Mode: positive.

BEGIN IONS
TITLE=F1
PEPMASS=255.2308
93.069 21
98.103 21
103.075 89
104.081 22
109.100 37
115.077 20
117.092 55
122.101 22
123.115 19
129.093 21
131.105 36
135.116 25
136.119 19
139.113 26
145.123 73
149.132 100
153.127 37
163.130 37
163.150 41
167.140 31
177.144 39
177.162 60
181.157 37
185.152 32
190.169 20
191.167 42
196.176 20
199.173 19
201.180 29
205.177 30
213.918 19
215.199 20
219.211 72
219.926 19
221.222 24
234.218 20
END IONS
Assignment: Tentative composition C16H31O2+. Confidence 0.85. RT = 99 s.
Assigned peaks: 93.069 = C7H9+ | 103.075 = C5H11O2+ | 109.100 = C8H13+ | 117.092 = C6H13O2+ | 123.115 = C9H15+ | 131.105 = C7H15O2+ | 135.116 = C10H15+ | 139.113 = C9H15O+ | 145.123 = C8H17O2+ | 153.127 = C10H17O+ | 167.140 = C11H19O+ (C5H12O lost) | 177.162 = C13H21+ (C3H10O2 lost) | 181.157 = C12H21O+ (C4H10O lost) | 185.152 = C11H21O2+ (C5H10 lost) | 215.199 = C13H27O2+ (C3H4 lost) | 219.211 = C16H27+ (2 H2O lost)

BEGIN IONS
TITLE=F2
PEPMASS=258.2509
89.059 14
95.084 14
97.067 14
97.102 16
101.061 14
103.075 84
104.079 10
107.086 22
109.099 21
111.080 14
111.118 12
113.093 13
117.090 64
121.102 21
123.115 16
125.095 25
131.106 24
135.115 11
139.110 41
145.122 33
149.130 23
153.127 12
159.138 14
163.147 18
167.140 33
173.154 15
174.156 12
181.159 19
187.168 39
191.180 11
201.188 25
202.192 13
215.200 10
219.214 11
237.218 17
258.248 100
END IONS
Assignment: Tentative composition C16H33O2+. The selected precursor is its M+1 isotope peak. Confidence 0.56. RT = 100 s

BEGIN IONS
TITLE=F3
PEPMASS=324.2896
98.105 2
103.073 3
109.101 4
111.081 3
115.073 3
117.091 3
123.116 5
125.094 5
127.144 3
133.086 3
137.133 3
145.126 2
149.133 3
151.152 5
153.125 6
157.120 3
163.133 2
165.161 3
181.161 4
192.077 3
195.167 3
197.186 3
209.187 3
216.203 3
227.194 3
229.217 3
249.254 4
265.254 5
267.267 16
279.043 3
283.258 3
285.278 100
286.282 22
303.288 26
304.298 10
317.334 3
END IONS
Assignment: Tentative composition C20H38NO2+. Confidence 0.83. RT = 110 s.
Assigned peaks: 109.101 = C8H13+ | 123.116 = C9H15+ | 125.094 = C8H13O+ | 249.254 = C18H33+ (C2H5NO2 lost) | 265.254 = C18H33O+ (C2H5NO lost) | 267.267 = C18H35O+ (C2H3NO lost) | 285.278 = C18H37O2+ (C2HN lost)

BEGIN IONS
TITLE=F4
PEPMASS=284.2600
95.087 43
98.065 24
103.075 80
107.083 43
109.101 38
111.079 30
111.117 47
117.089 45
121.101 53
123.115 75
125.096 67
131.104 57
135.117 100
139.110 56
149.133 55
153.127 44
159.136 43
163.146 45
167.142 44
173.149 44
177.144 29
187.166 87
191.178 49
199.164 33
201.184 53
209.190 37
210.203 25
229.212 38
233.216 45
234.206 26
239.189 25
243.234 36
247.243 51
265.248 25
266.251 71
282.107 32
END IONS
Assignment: Tentative composition C17H34NO2+. Confidence 0.81. RT = 121 s.
Assigned peaks: 103.075 = C5H11O2+ | 107.083 = C8H11+ | 109.101 = C8H13+ | 111.079 = C7H11O+ | 111.117 = C8H15+ | 117.089 = C6H13O2+ | 121.101 = C9H13+ | 123.115 = C9H15+ | 125.096 = C8H13O+ | 131.104 = C7H15O2+ | 135.117 = C10H15+ | 139.110 = C9H15O+ | 149.133 = C11H17+ | 153.127 = C10H17O+ | 159.136 = C9H19O2+ | 167.142 = C11H19O+ | 187.166 = C11H23O2+ (C6H11N lost) | 191.178 = C14H23+ (C3H11NO2 lost) | 201.184 = C12H25O2+ (C5H9N lost) | 209.190 = C14H25O+ (C3H9NO lost)

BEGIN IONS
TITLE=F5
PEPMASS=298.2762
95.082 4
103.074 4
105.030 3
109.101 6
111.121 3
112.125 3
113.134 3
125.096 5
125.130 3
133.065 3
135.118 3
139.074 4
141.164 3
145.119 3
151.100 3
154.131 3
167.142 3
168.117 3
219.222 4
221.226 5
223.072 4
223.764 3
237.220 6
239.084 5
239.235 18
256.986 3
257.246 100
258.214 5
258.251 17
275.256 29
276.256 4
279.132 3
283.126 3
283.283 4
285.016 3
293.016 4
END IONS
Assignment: Tentative composition C18H36NO2+. This scan alone may not settle the call. Confidence 0.72. RT = 155 s.
Assigned peaks: 103.074 = C5H11O2+ | 109.101 = C8H13+ | 125.096 = C8H13O+ | 221.226 = C16H29+ (C2H7NO2 lost) | 237.220 = C16H29O+ (C2H7NO lost) | 239.235 = C16H31O+ (C2H5NO lost) | 257.246 = C16H33O2+ (C2H3N lost)

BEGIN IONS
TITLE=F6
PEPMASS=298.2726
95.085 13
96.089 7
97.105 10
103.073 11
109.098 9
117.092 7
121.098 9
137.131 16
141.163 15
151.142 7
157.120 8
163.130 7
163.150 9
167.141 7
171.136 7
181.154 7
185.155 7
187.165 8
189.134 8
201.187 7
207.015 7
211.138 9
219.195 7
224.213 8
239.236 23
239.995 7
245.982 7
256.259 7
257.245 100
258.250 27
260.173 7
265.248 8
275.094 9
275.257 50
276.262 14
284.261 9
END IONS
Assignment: Tentative composition C18H36NO2+. Confidence 0.85. RT = 232 s.
Assigned peaks: 95.085 = C7H11+ | 137.131 = C10H17+ | 141.163 = C10H21+ | 157.120 = C9H17O2+ | 167.141 = C11H19O+ | 171.136 = C10H19O2+ | 239.236 = C16H31O+ (C2H5NO lost) | 256.259 = C16H34NO+ (C2H2O lost) | 257.245 = C16H33O2+ (C2H3N lost)

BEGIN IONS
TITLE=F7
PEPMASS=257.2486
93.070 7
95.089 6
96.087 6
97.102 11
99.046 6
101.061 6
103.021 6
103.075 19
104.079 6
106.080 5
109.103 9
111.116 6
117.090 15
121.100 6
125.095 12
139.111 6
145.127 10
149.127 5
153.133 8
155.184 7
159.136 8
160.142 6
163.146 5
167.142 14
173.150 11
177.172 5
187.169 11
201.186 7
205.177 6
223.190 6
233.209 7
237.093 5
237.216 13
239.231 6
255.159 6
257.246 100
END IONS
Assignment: Likely formula C16H32O2 ([M+H]+, ion C16H33O2+). RT = 315 s

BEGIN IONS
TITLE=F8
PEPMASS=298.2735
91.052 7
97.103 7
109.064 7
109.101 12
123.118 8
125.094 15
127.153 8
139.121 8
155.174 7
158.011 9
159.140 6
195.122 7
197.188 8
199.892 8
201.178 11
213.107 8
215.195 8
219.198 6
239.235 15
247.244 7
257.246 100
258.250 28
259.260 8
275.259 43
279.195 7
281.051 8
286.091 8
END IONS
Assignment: Tentative composition C18H36NO2+. Confidence 0.85. RT = 350 s.
Assigned peaks: 91.052 = C7H7+ | 109.064 = C7H9O+ | 109.101 = C8H13+ | 123.118 = C9H15+ | 125.094 = C8H13O+ | 197.188 = C13H25O+ | 239.235 = C16H31O+ (C2H5NO lost) | 257.246 = C16H33O2+ (C2H3N lost) | 259.260 = C16H35O2+ (C2HN lost)

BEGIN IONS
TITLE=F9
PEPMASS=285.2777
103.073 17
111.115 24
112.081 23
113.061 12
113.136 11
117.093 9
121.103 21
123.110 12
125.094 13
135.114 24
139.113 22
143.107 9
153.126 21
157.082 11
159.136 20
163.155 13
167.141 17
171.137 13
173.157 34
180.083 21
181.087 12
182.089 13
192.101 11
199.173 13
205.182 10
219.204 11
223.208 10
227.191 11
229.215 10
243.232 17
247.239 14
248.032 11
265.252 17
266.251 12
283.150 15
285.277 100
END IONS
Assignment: Tentative composition C18H37O2+. RT = 380 s

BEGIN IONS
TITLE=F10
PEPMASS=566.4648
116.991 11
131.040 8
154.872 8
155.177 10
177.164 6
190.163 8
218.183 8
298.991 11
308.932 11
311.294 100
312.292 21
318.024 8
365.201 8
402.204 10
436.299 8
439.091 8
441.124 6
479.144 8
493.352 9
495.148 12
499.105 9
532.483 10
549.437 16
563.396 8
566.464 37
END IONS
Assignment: Tentatively CCCCCCCCCCCCCCCCCC(=O)OCCOCCOCCOCCOCCOCCO or a related isomer (C30H60O8, [M+NH4]+). Likely class: Fatty Acyls. This scan alone may not settle the call. Confidence 0.65. RT = 493 s.
Assigned peaks: 177.164 = C13H21+ | 311.294 = C20H39O2+ | 549.437 = C30H61O8+ (NH3 lost) | 566.464 = precursor
Candidates for C30H60O8 [M+NH4]+, with the chance of each: 0.65 CCCCCCCCCCCCCCCCCC(=O)OCCOCCOCCOCCOCCOCCO | 0.35 none of these

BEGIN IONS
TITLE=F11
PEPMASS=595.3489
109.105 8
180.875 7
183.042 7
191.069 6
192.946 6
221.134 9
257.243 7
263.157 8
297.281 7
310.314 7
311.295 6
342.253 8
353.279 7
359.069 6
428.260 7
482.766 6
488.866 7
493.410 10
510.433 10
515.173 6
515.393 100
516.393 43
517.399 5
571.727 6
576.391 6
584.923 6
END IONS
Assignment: Tentatively CCCCCCCCCCCCCCCOCCOCCOCCOCCOCCOCCOS(=O)(=O)O or a related isomer (C27H56O10S, [M+Na]+). This ion alone may not settle the call. Confidence 0.58. RT = 493 s.
Assigned peaks: 257.243 = C16H33O2+ | 311.295 = C20H39O2+ | 353.279 = C20H42NaOS+ | 515.393 = C27H56NaO7+ (SO3 lost)

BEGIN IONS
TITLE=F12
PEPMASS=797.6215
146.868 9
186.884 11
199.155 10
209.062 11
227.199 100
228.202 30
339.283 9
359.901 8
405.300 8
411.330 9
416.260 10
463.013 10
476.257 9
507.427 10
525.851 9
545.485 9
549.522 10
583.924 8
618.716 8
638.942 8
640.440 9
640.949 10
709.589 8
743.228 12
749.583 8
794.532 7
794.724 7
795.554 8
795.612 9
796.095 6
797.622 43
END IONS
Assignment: Tentative composition C42H86NO12+. The selected precursor is its M+1 isotope peak. Confidence 0.63. RT = 548 s

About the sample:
Organism: Homo sapiens
MS platform: maXis
Material: skin swab
Project: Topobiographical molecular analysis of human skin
